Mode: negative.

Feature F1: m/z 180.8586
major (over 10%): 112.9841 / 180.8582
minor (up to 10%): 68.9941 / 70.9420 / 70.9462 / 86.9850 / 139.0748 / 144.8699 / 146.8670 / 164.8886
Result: Reads as inorganic or metal-containing ion. The spectrum may be mixed. Retention time: 1845 s. Collision energy 21.5.

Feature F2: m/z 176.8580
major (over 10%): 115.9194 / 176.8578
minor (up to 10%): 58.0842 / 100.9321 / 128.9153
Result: Reads as inorganic or metal-containing ion. Retention time: 1845 s. Collision energy 21.5.

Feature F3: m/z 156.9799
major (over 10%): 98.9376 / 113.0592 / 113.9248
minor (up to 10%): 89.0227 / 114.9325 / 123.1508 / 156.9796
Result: Reads as inorganic or metal-containing ion. Retention time: 1846 s. Collision energy 21.5.

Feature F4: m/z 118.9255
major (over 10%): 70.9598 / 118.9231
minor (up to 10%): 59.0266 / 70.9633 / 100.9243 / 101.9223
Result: Reads as inorganic or metal-containing ion. The spectrum may be mixed. Retention time: 1847 s. Collision energy 21.5.

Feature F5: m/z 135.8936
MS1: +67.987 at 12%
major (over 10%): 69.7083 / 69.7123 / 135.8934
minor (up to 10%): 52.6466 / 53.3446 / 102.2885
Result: Reads as inorganic or metal-containing ion. This scan alone may not settle the call. Retention time: 1847 s. Collision energy 21.5.

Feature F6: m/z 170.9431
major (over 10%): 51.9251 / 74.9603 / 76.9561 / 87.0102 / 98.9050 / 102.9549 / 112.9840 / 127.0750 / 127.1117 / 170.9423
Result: Reads as inorganic or metal-containing ion. The spectrum may be mixed. Retention time: 1848 s. Collision energy 21.5.

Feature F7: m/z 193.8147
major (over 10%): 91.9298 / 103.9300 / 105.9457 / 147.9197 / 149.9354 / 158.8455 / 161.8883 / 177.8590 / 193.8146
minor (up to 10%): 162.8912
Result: Reads as inorganic or metal-containing ion. The spectrum may be mixed. Retention time: 1848 s. Collision energy 21.5.

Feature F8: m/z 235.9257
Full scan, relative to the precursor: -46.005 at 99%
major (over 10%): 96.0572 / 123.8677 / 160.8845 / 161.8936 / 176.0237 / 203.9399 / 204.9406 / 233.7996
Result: Reads as inorganic or metal-containing ion. Retention time: 1848 s. Collision energy 21.5.

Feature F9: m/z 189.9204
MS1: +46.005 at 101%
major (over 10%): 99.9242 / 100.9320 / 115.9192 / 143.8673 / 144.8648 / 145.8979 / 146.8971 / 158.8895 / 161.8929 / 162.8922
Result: Reads as inorganic or metal-containing ion. Retention time: 1848 s. Collision energy 21.5.

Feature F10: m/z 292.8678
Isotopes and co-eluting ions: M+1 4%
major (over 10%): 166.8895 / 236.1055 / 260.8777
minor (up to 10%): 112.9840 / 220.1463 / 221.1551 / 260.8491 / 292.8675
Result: Reads as inorganic or metal-containing ion. Retention time: 1849 s. Collision energy 21.5.

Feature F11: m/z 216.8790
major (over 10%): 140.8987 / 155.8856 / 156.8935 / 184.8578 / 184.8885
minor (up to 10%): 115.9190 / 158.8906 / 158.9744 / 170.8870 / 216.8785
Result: Reads as inorganic or metal-containing ion. The spectrum may be mixed. Retention time: 1851 s. Collision energy 21.5.

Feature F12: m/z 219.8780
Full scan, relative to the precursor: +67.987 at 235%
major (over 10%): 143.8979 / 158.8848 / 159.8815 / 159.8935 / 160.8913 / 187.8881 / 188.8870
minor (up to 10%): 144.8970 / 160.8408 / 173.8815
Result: Reads as inorganic or metal-containing ion. Retention time: 1851 s. Collision energy 21.5.

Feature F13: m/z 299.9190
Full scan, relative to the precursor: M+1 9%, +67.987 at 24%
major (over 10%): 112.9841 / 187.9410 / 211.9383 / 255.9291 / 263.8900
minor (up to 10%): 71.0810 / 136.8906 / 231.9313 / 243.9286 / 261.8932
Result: Reads as inorganic or metal-containing ion. Retention time: 1851 s. Collision energy 21.5.

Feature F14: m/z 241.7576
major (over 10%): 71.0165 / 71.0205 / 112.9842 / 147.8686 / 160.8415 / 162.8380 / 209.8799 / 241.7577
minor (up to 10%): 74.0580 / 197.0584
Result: Reads as inorganic or metal-containing ion. Retention time: 1851 s. Collision energy 21.5.

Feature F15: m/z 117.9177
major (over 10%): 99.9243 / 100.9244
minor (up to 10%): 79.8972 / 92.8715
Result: Reads as inorganic or metal-containing ion. The spectrum may be mixed. Retention time: 1852 s. Collision energy 21.5.

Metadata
Organism or sample type: Solanum lycopersicum
MS platform: Thermo Q Exactive Plus Orbitrap
Method: C30 reversed phase, negative mode
Treatment: hypoxia (48 h waterlogging)
Strain: Moneymaker
Material: roots
Extract: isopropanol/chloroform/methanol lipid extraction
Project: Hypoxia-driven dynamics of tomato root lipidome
